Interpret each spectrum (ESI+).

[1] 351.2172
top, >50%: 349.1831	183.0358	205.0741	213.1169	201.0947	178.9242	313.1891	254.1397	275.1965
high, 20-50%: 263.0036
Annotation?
Best ion formula, uncertain: C20H31O5+. This scan alone may not settle the call. Eluted at 247 s.

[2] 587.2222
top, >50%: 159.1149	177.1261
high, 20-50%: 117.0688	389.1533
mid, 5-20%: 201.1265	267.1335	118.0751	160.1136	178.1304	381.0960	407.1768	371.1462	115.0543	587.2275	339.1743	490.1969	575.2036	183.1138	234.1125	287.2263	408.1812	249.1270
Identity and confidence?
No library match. Formula: undetermined. Fragments with one fitting formula: 115.0543 C9H7+. Eluted at 248 s.

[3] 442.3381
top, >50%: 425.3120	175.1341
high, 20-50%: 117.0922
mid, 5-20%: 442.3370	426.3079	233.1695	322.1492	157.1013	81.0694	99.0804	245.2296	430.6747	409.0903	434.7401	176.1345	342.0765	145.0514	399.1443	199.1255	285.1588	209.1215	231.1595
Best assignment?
Best ion formula, uncertain: C21H48NO8+. This scan alone may not settle the call. Eluted at 254 s.
Peak formulas, by exact mass: 442.3370 C21H48NO8+ precursor; 426.3079 C20H44NO8+ (CH4 lost); 425.3120 C21H45O8+ (NH3 lost); 231.1595 C12H23O4+; 157.1013 C12H13+; 99.0804 C6H11O+; 81.0694 C6H9+

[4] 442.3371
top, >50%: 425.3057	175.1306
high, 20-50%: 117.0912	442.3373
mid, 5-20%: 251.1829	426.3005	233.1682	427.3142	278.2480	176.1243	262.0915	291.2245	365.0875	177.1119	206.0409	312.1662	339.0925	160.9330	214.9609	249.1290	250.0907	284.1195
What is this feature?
[M+NH4]+ of C21H44O8; a weak lead is PPG (7), CC(O)COC(C)COC(C)COC(C)COC(C)COC(C)COC(C)CO or something close to it. Likely class: Organooxygen compounds. This scan alone may not settle the call. Eluted at 254 s.
Structure candidates for C21H44O8 [M+NH4]+, most likely first: 0.21 PPG (7), CC(O)COC(C)COC(C)COC(C)COC(C)COC(C)COC(C)CO; 0.09 OCCCOCCCOCCCOCCCOCCCOCCCOCCCO; 0.04 CC(O)COCC(C)OCC(C)OCC(C)OCC(C)OCC(C)OCC(C)O; 0.66 none of these
Peak formulas, by exact mass: 442.3373 C21H48NO8+ precursor; 426.3005 C20H44NO8+ (CH4 lost); 425.3057 C21H45O8+ (NH3 lost); 278.2480 C18H32NO+; 251.1829 C12H27O5+; 177.1119 C8H17O4+; 175.1306 C9H19O3+; 117.0912 C6H13O2+

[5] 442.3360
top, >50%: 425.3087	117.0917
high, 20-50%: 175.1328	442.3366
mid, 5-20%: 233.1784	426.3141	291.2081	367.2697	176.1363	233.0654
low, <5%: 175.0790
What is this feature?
[M+NH4]+ of C21H44O8; a weak lead is PPG (7), CC(O)COC(C)COC(C)COC(C)COC(C)COC(C)COC(C)CO or something close to it. Likely class: Organooxygen compounds. Eluted at 255 s.
Structure candidates for C21H44O8 [M+NH4]+, most likely first: 0.22 PPG (7), CC(O)COC(C)COC(C)COC(C)COC(C)COC(C)COC(C)CO; 0.10 OCCCOCCCOCCCOCCCOCCCOCCCOCCCO; 0.05 CC(O)COCC(C)OCC(C)OCC(C)OCC(C)OCC(C)OCC(C)O; 0.63 none of these
Peak formulas, by exact mass: 442.3366 C21H48NO8+ precursor; 425.3087 C21H45O8+ (NH3 lost); 367.2697 C18H39O7+ (C3H9NO lost); 175.1328 C9H19O3+; 117.0917 C6H13O2+

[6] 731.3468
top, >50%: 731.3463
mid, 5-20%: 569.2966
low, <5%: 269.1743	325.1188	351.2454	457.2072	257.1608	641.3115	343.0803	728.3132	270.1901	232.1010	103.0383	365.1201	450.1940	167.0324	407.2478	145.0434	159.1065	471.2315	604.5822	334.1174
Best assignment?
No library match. Formula: undetermined. Precursor loses C6H10O5 to 569.2966. Fragments with one fitting formula: 103.0383 C4H7O3+. Eluted at 257 s.

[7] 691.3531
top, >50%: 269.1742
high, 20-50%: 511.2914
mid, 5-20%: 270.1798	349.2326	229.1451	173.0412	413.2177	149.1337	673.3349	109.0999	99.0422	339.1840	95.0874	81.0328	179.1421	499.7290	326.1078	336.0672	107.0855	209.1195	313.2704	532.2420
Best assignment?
Best ion formula, uncertain: C33H55O15+. The call may need more than this one scan. Eluted at 258 s.
Peak formulas, by exact mass: 673.3349 C33H53O14+ (H2O lost); 511.2914 C27H43O9+; 413.2177 C21H33O8+; 349.2326 C21H33O4+; 313.2704 C19H37O3+; 269.1742 C15H25O4+; 179.1421 C12H19O+; 109.0999 C8H13+; 107.0855 C8H11+; 99.0422 C5H7O2+; 81.0328 C5H5O+

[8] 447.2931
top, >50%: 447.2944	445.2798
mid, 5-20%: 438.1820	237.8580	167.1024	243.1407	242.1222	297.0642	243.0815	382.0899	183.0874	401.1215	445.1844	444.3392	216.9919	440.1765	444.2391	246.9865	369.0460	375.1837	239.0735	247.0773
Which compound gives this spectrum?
Best ion formula, uncertain: C21H44NaO8+. Another ion of the same compound would help confirm this. Eluted at 260 s.

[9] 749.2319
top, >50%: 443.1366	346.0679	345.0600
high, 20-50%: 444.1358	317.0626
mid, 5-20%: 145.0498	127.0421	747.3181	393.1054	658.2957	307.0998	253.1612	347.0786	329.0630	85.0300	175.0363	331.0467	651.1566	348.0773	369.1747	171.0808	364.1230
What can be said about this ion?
Best ion formula, uncertain: C35H41O18+. Eluted at 261 s.
Peak formulas, by exact mass: 651.1566 C29H31O17+ (C6H10O lost); 443.1366 C16H27O14+; 369.1747 C15H29O10+; 347.0786 C10H19O13+; 345.0600 C17H13O8+; 329.0630 C17H13O7+; 317.0626 C16H13O7+; 307.0998 C12H19O9+; 253.1612 C11H25O6+; 171.0808 C12H11O+; 145.0498 C6H9O4+

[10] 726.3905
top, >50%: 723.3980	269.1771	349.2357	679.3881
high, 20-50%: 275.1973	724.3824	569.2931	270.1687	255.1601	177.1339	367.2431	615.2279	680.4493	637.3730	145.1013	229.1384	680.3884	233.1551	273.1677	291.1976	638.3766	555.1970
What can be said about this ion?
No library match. Formula: undetermined. Fragments with one fitting formula: 145.1013 C11H13+. Eluted at 263 s.

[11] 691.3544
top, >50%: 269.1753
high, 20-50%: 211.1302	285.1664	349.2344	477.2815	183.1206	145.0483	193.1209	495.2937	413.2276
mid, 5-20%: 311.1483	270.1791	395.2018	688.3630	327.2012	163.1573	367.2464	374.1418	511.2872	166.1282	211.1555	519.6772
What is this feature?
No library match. Formula: undetermined. Precursor loses C6H12O6 to 511.2872, C12H20O10 to 367.2464. Eluted at 263 s.

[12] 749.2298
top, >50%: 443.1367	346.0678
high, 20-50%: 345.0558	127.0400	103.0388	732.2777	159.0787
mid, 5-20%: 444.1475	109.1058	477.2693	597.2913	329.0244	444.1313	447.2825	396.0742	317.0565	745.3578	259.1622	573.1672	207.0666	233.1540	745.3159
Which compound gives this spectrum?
Best ion formula, uncertain: C33H42NaO18+. This scan alone may not settle the call. Eluted at 263 s.
Peak formulas, by exact mass: 233.1540 C15H21O2+; 127.0400 C6H7O3+; 103.0388 C4H7O3+

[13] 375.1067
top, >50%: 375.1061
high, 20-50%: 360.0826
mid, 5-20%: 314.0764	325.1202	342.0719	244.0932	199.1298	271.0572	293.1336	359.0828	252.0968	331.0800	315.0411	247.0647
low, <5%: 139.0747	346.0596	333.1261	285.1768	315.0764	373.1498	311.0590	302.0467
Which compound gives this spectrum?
Best ion formula, uncertain: C19H19O8+. Eluted at 265 s.

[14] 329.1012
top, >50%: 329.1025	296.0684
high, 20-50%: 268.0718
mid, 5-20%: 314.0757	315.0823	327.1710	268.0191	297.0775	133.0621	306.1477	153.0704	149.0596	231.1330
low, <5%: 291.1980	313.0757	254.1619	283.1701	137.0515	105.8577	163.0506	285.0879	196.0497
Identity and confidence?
C18H17O6+; most likely C18H16O6 as [M+H]+. No structure assigned. Eluted at 267 s.
Peak formulas, by exact mass: 329.1025 C18H17O6+ precursor; 315.0823 C17H15O6+ (CH2 lost); 297.0775 C17H13O5+ (CH4O lost); 153.0704 C12H9+; 149.0596 C9H9O2+

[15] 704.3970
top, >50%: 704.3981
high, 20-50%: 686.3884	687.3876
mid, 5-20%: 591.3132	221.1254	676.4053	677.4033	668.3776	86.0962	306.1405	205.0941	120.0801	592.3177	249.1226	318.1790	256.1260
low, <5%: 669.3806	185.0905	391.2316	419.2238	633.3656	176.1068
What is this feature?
C34H54N7O9+; most likely C34H53N7O9 as [M+H]+. No structure assigned. Likely class: Carboxylic acids and derivatives. This scan alone may not settle the call. Eluted at 267 s.
Peak formulas, by exact mass: 704.3981 C34H54N7O9+ precursor; 686.3884 C34H52N7O8+ (H2O lost); 676.4053 C33H54N7O8+ (CO lost); 668.3776 C34H50N7O7+ (2 H2O lost); 306.1405 C10H20N5O6+; 249.1226 C13H17N2O3+; 185.0905 C8H13N2O3+; 176.1068 C11H14NO+; 120.0801 C8H10N+; 86.0962 C5H12N+

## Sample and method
Sample origin: Citrus sinensis
Acquired on: maXis 4G
Extract: ethanol (100%)
Material: leaf
Title: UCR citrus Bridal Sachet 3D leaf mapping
